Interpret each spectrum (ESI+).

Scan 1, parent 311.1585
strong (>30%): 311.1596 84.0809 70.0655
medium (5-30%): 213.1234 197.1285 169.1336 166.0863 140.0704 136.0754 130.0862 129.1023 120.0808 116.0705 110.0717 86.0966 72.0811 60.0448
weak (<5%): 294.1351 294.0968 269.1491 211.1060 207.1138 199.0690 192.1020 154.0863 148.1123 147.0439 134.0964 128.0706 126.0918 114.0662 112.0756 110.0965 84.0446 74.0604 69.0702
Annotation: C15H23N2O5+; most likely C15H22N2O5 as [M+H]+. No structure assigned. RT 60 s.
Annotated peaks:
60.0448 C2H6NO+
69.0702 C5H9+
70.0655 C4H8N+
72.0811 C4H10N+
74.0604 C3H8NO+
84.0446 C4H6NO+
84.0809 C5H10N+
86.0966 C5H12N+
110.0965 C7H12N+
112.0756 C6H10NO+
116.0705 C5H10NO2+
120.0808 C8H10N+
126.0918 C7H12NO+
128.0706 C6H10NO2+
129.1023 C6H13N2O+
130.0862 C6H12NO2+
134.0964 C9H12N+
136.0754 C8H10NO+
140.0704 C7H10NO2+
147.0439 C9H7O2+
148.1123 C10H14N+
154.0863 C8H12NO2+
166.0863 C9H12NO2+
169.1336 C9H17N2O+
192.1020 C11H14NO2+
197.1285 C10H17N2O2+
207.1138 C11H15N2O2+
213.1234 C10H17N2O3+
269.1491 C13H21N2O4+
294.1351 C15H20NO5+
311.1596 precursor

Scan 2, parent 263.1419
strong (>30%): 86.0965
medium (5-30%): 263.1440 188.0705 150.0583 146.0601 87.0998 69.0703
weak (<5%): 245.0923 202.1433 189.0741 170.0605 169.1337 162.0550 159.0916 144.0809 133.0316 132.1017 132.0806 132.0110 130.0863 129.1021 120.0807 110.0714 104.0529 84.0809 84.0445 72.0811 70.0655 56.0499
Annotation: Best ion formula, uncertain: C11H23N2O3S+. This spectrum alone may not be enough to confirm it. RT 61 s.
Annotated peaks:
69.0703 C5H9+
86.0965 C5H12N+
150.0583 C5H12NO2S+
263.1440 precursor
Candidates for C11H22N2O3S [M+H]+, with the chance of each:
Leu-met, CSCCC(NC(=O)C(N)CC(C)C)C(=O)O, p=0.11
H-Ile-Met-OH, CCC(C)C(N)C(=O)NC(CCSC)C(=O)O, p=0.04
not listed, p=0.85

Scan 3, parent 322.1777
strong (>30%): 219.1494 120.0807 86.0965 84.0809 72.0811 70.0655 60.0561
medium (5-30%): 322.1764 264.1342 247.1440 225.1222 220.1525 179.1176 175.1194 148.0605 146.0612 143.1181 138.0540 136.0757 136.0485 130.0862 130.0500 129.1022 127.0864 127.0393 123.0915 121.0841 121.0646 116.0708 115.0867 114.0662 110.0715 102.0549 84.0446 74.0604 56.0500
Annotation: Best ion formula, uncertain: C16H24N3O4+. This scan alone may not settle the call. RT 62 s.
Annotated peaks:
56.0500 C3H6N+
70.0655 C4H8N+
72.0811 C4H10N+
74.0604 C3H8NO+
84.0446 C4H6NO+
84.0809 C5H10N+
86.0965 C5H12N+
102.0549 C4H8NO2+
110.0715 C5H8N3+
114.0662 C4H8N3O+
115.0867 C5H11N2O+
116.0708 C5H10NO2+
120.0807 C8H10N+
121.0646 C8H9O+
123.0915 C7H11N2+
127.0393 C6H7O3+
127.0864 C6H11N2O+
129.1022 C6H13N2O+
130.0500 C5H8NO3+
130.0862 C6H12NO2+
136.0757 C8H10NO+
138.0540 C7H8NO2+
143.1181 C7H15N2O+
148.0605 C5H10NO4+
179.1176 C10H15N2O+
219.1494 C13H19N2O+
225.1222 C11H17N2O3+
247.1440 C14H19N2O2+
264.1342 C13H18N3O3+
322.1764 precursor

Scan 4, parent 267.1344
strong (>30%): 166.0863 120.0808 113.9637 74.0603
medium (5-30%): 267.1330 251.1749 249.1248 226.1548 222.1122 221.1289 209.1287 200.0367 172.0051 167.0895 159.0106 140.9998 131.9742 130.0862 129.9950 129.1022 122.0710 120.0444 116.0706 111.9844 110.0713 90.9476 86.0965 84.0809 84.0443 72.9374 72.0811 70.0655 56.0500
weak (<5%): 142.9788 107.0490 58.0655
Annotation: [M+H]+ of C13H18N2O4; probably H-Thr-Phe-OH, CC(O)C(N)C(=O)NC(Cc1ccccc1)C(=O)O or a near isomer. This scan alone may not settle the call. RT 65 s.
Annotated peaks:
56.0500 C3H6N+
58.0655 C3H8N+
70.0655 C4H8N+
72.0811 C4H10N+
74.0603 C3H8NO+
84.0443 C4H6NO+
84.0809 C5H10N+
86.0965 C5H12N+
107.0490 C7H7O+
116.0706 C5H10NO2+
120.0444 C7H6NO+
120.0808 C8H10N+
129.1022 C6H13N2O+
130.0862 C6H12NO2+
166.0863 C9H12NO2+
209.1287 C11H17N2O2+
221.1289 C12H17N2O2+
222.1122 C12H16NO3+
249.1248 C13H17N2O3+
267.1330 precursor
Candidates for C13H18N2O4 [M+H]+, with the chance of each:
H-Thr-Phe-OH, CC(O)C(N)C(=O)NC(Cc1ccccc1)C(=O)O, p=0.78
not listed, p=0.22

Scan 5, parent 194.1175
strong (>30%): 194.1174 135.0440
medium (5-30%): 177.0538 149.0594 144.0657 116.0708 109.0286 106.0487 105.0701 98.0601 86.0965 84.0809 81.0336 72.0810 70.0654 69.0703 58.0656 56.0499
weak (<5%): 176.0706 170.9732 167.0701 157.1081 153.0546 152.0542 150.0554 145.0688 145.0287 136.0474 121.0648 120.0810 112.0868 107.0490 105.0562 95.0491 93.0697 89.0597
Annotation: C11H16NO2+; most likely C11H15NO2 as [M+H]+. No structure assigned. RT 66 s.
Annotated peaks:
56.0499 C3H6N+
58.0656 C3H8N+
69.0703 C5H9+
70.0654 C4H8N+
72.0810 C4H10N+
81.0336 C5H5O+
84.0809 C5H10N+
86.0965 C5H12N+
93.0697 C7H9+
95.0491 C6H7O+
98.0601 C5H8NO+
105.0701 C8H9+
107.0490 C7H7O+
109.0286 C6H5O2+
116.0708 C5H10NO2+
120.0810 C8H10N+
121.0648 C8H9O+
135.0440 C8H7O2+
149.0594 C9H9O2+
150.0554 C8H8NO2+
194.1174 precursor
Candidates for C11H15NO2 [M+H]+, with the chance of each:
3,4-Methylenedioxy-N-methylamphetamine (MDMA), CNC(C)Cc1ccc2c(c1)OCO2, p=0.20
1-(2,3-dihydro-1,4-benzodioxin-3-yl)propan-2-amine, CC(N)CC1COc2ccccc2O1, p=0.08
CN(C)CC1COc2ccccc2O1, p=0.05
N-ethyl-N-methyl-2,3-dihydro-1,4-benzodioxin-3-amine, CCN(C)C1COc2ccccc2O1, p=0.03
not listed, p=0.64

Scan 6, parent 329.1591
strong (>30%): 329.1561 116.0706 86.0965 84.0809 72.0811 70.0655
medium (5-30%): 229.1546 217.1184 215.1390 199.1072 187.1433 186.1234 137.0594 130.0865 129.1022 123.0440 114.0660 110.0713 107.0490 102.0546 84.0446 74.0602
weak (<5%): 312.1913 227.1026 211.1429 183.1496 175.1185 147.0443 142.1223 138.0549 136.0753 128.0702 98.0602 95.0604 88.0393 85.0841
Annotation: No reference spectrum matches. Formula: undetermined. Low-mass fragments fit 116.0706 C5H10NO2+, 102.0546 C4H8NO2+, 86.0965 C5H12N+, 84.0809 C5H10N+, 84.0446 C4H6NO+, 74.0602 C3H8NO+, 72.0811 C4H10N+, 70.0655 C4H8N+. Commonly read as 86.0965 (leucine or isoleucine immonium), 84.0809 (lysine or pipecolate immonium), 70.0655 (proline immonium), though other structures fit. RT 67 s.

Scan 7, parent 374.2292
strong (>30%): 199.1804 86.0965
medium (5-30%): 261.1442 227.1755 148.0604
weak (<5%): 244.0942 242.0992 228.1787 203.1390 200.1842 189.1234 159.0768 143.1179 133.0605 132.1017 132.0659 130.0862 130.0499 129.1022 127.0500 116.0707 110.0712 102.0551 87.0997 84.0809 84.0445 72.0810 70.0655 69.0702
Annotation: Tentatively Ile-Ile-Glu, CCC(C)C(N)C(=O)NC(C(=O)NC(CCC(=O)O)C(=O)O)C(C)CC or a related isomer (C17H31N3O6, [M+H]+). RT 67 s.
Annotated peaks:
72.0810 C4H10N+
86.0965 C5H12N+
148.0604 C5H10NO4+
199.1804 C11H23N2O+
227.1755 C12H23N2O2+
261.1442 C11H21N2O5+
Candidates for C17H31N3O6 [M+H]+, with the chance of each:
Ile-Ile-Glu, CCC(C)C(N)C(=O)NC(C(=O)NC(CCC(=O)O)C(=O)O)C(C)CC, p=0.16
Leu-Leu-Glu, CC(C)CC(N)C(=O)NC(CC(C)C)C(=O)NC(CCC(=O)O)C(=O)O, p=0.10
Ile-Leu-Glu, CCC(C)C(N)C(=O)NC(CC(C)C)C(=O)NC(CCC(=O)O)C(=O)O, p=0.07
Leu-Ile-Glu, CCC(C)C(NC(=O)C(N)CC(C)C)C(=O)NC(CCC(=O)O)C(=O)O, p=0.05
not listed, p=0.62

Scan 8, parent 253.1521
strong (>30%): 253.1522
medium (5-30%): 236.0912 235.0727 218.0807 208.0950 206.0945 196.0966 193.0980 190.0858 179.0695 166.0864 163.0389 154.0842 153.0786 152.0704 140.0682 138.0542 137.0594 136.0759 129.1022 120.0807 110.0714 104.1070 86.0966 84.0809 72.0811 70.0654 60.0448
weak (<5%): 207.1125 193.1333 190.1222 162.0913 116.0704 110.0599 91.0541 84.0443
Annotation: C11H22N2NaO3+; most likely C11H22N2O3 as [M+Na]+. No structure assigned. RT 68 s.
Annotated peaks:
60.0448 C2H6NO+
70.0654 C4H8N+
72.0811 C4H10N+
84.0443 C4H6NO+
84.0809 C5H10N+
86.0966 C5H12N+
91.0541 C7H7+
104.1070 C5H14NO+
110.0599 C6H8NO+
116.0704 C5H10NO2+
120.0807 C8H10N+
129.1022 C6H13N2O+
136.0759 C8H10NO+
137.0594 C8H9O2+
138.0542 C7H8NO2+
140.0682 C5H11NNaO2+
152.0704 C8H10NO2+
153.0786 C8H11NO2+•
154.0842 C6H13NNaO2+
162.0913 C10H12NO+
166.0864 C9H12NO2+
193.1333 C11H17N2O+
208.0950 C9H15NNaO3+
253.1522 precursor

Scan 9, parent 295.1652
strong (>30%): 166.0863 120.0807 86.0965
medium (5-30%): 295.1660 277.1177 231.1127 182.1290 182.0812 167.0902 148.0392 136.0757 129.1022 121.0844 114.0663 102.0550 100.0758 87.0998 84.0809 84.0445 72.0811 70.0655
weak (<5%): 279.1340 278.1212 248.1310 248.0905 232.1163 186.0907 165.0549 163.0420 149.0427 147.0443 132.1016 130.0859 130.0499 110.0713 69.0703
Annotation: [M+H]+ of C15H22N2O4; probably H-Leu-Tyr-OH, CC(C)CC(N)C(=O)NC(Cc1ccc(O)cc1)C(=O)O or a near isomer. Likely class: Carboxylic acids and derivatives. RT 68 s.
Annotated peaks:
69.0703 C5H9+
70.0655 C4H8N+
72.0811 C4H10N+
84.0445 C4H6NO+
84.0809 C5H10N+
86.0965 C5H12N+
100.0758 C5H10NO+
102.0550 C4H8NO2+
120.0807 C8H10N+
129.1022 C6H13N2O+
136.0757 C8H10NO+
147.0443 C9H7O2+
148.0392 C8H6NO2+
165.0549 C9H9O3+
166.0863 C9H12NO2+
182.0812 C9H12NO3+
186.0907 C12H12NO+
231.1127 C13H15N2O2+
279.1340 C14H19N2O4+
295.1660 precursor

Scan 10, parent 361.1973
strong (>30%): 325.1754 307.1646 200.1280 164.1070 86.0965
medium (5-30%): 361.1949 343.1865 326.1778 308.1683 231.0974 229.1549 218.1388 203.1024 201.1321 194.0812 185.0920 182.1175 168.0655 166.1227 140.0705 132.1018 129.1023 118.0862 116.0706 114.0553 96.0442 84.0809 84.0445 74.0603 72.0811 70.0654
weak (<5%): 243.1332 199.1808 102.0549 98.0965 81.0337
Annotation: C16H29N2O7+; most likely C16H28N2O7 as [M+H]+. No structure assigned. RT 69 s.
Annotated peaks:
70.0654 C4H8N+
72.0811 C4H10N+
74.0603 C3H8NO+
81.0337 C5H5O+
84.0445 C4H6NO+
84.0809 C5H10N+
86.0965 C5H12N+
96.0442 C5H6NO+
98.0965 C6H12N+
102.0549 C4H8NO2+
114.0553 C5H8NO2+
116.0706 C5H10NO2+
118.0862 C5H12NO2+
129.1023 C6H13N2O+
132.1018 C6H14NO2+
140.0705 C7H10NO2+
164.1070 C10H14NO+
166.1227 C10H16NO+
168.0655 C8H10NO3+
182.1175 C10H16NO2+
185.0920 C8H13N2O3+
194.0812 C10H12NO3+
199.1808 C11H23N2O+
200.1280 C10H18NO3+
203.1024 C8H15N2O4+
218.1388 C10H20NO4+
229.1549 C11H21N2O3+
231.0974 C9H15N2O5+
243.1332 C11H19N2O4+
307.1646 C16H23N2O4+
325.1754 C16H25N2O5+
343.1865 C16H27N2O6+
361.1949 precursor

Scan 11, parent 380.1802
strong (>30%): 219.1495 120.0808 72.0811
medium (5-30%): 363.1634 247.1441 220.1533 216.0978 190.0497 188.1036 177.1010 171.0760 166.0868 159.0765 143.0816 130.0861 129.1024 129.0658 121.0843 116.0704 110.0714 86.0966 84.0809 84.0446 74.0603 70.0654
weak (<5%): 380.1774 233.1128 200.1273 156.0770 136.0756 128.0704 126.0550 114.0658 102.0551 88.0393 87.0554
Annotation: Tentatively Val-Phe-Asp, CC(C)C(N)C(=O)NC(Cc1ccccc1)C(=O)NC(CC(=O)O)C(=O)O or a related isomer (C18H25N3O6, [M+H]+). RT 71 s.
Annotated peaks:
70.0654 C4H8N+
72.0811 C4H10N+
74.0603 C3H8NO+
84.0446 C4H6NO+
84.0809 C5H10N+
86.0966 C5H12N+
87.0554 C3H7N2O+
102.0551 C4H8NO2+
110.0714 C5H8N3+
116.0704 C5H10NO2+
120.0808 C8H10N+
126.0550 C6H8NO2+
129.0658 C5H9N2O2+
129.1024 C6H13N2O+
130.0861 C6H12NO2+
143.0816 C6H11N2O2+
156.0770 C6H10N3O2+
159.0765 C6H11N2O3+
166.0868 C9H12NO2+
171.0760 C7H11N2O3+
177.1010 C10H13N2O+
188.1036 C7H14N3O3+
190.0497 C10H8NO3+
216.0978 C8H14N3O4+
219.1495 C13H19N2O+
233.1128 C9H17N2O5+
247.1441 C14H19N2O2+
380.1774 precursor
Candidates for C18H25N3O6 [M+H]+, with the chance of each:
Val-Phe-Asp, CC(C)C(N)C(=O)NC(Cc1ccccc1)C(=O)NC(CC(=O)O)C(=O)O, p=0.68
not listed, p=0.32

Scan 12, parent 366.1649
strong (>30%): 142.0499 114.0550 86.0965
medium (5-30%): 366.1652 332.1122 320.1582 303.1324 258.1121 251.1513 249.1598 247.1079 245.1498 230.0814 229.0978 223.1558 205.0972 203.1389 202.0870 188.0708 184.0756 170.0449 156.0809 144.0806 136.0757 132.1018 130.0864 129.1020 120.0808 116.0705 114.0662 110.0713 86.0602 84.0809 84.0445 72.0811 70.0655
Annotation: Best ion formula, uncertain: C17H24N3O6+. RT 74 s.
Annotated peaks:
70.0655 C4H8N+
72.0811 C4H10N+
84.0445 C4H6NO+
84.0809 C5H10N+
86.0602 C4H8NO+
86.0965 C5H12N+
110.0713 C5H8N3+
114.0550 C5H8NO2+
114.0662 C4H8N3O+
116.0705 C5H10NO2+
120.0808 C8H10N+
129.1020 C6H13N2O+
130.0864 C6H12NO2+
132.1018 C6H14NO2+
136.0757 C8H10NO+
142.0499 C6H8NO3+
144.0806 C10H10N+
156.0809 C11H10N+
170.0449 C7H8NO4+
184.0756 C12H10NO+
188.0708 C11H10NO2+
202.0870 C12H12NO2+
203.1389 C9H19N2O3+
205.0972 C11H13N2O2+
223.1558 C13H21NO2+•
229.0978 C13H13N2O2+
230.0814 C13H12NO3+
245.1498 C11H21N2O4+
247.1079 C13H15N2O3+
249.1598 C14H21N2O2+
251.1513 C14H21NO3+•
258.1121 C15H16NO3+
303.1324 C16H19N2O4+
366.1652 precursor

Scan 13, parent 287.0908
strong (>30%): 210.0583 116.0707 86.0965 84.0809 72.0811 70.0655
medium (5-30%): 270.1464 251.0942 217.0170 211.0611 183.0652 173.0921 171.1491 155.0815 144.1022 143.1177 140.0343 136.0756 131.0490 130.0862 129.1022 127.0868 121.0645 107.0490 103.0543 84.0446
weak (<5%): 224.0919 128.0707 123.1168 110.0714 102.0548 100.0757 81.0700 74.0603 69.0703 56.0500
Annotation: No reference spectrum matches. Formula: undetermined. Low-mass fragments fit 144.1022 C7H14NO2+, 140.0343 C6H6NO3+, 116.0707 C5H10NO2+, 103.0543 C8H7+, 86.0965 C5H12N+, 84.0809 C5H10N+, 84.0446 C4H6NO+, 72.0811 C4H10N+, 70.0655 C4H8N+. Commonly read as 86.0965 (leucine or isoleucine immonium), 84.0809 (lysine or pipecolate immonium), 70.0655 (proline immonium), though other structures fit. RT 74 s.

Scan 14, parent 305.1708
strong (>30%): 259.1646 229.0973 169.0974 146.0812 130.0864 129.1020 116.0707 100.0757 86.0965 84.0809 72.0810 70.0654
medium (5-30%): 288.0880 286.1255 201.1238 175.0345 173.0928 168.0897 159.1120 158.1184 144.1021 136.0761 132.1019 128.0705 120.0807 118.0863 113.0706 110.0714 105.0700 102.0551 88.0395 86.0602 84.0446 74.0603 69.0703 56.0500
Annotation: C13H25N2O6+; most likely C13H24N2O6 as [M+H]+. No structure assigned. Likely class: Carboxylic acids and derivatives. RT 74 s.
Annotated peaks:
56.0500 C3H6N+
69.0703 C5H9+
70.0654 C4H8N+
72.0810 C4H10N+
74.0603 C3H8NO+
84.0446 C4H6NO+
84.0809 C5H10N+
86.0602 C4H8NO+
86.0965 C5H12N+
88.0395 C3H6NO2+
100.0757 C5H10NO+
102.0551 C4H8NO2+
105.0700 C8H9+
113.0706 C5H9N2O+
116.0707 C5H10NO2+
118.0863 C5H12NO2+
120.0807 C8H10N+
128.0705 C6H10NO2+
129.1020 C6H13N2O+
130.0864 C6H12NO2+
132.1019 C6H14NO2+
136.0761 C8H10NO+
144.1021 C7H14NO2+
146.0812 C6H12NO3+
158.1184 C8H16NO2+
159.1120 C7H15N2O2+
169.0974 C8H13N2O2+
173.0928 C7H13N2O3+
175.0345 C5H7N2O5+
201.1238 C9H17N2O3+
259.1646 C12H23N2O4+

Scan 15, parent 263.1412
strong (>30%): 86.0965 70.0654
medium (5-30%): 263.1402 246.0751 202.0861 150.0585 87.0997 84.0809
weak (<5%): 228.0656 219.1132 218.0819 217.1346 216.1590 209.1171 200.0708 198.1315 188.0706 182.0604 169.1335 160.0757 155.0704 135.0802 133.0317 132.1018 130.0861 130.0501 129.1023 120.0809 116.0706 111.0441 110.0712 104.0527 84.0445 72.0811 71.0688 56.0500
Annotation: [M+H]+ of C11H22N2O3S; probably Leu-met, CSCCC(NC(=O)C(N)CC(C)C)C(=O)O or a near isomer. RT 75 s.
Annotated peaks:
70.0654 C4H8N+
72.0811 C4H10N+
84.0445 C4H6NO+
84.0809 C5H10N+
86.0965 C5H12N+
120.0809 C8H10N+
133.0317 C5H9O2S+
150.0585 C5H12NO2S+
263.1402 precursor
Candidates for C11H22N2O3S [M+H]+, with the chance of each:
Leu-met, CSCCC(NC(=O)C(N)CC(C)C)C(=O)O, p=0.28
H-Ile-Met-OH, CCC(C)C(N)C(=O)NC(CCSC)C(=O)O, p=0.06
not listed, p=0.66

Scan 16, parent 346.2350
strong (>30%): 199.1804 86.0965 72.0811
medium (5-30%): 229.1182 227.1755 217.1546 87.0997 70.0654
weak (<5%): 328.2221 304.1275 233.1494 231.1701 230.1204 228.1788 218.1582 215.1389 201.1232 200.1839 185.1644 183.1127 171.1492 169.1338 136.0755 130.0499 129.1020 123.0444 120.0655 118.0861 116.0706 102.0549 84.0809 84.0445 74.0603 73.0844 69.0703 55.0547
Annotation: Tentatively Leu-Thr-Ile, CCC(C)C(NC(=O)C(NC(=O)C(N)CC(C)C)C(C)O)C(=O)O or a related isomer (C16H31N3O5, [M+H]+). RT 80 s.
Annotated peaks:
70.0654 C4H8N+
72.0811 C4H10N+
84.0809 C5H10N+
86.0965 C5H12N+
116.0706 C5H10NO2+
199.1804 C11H23N2O+
201.1232 C9H17N2O3+
217.1546 C10H21N2O3+
227.1755 C12H23N2O2+
229.1182 C10H17N2O4+

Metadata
Sample origin: Mus musculus
Acquired on: Q Exactive
Preparation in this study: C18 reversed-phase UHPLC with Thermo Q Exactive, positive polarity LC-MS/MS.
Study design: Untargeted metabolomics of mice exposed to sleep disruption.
Strain: C57BL/6N
Method: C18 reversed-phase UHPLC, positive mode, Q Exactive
Treatment: sleep disruption (group not specified)
Dataset: ONR MouseStudy
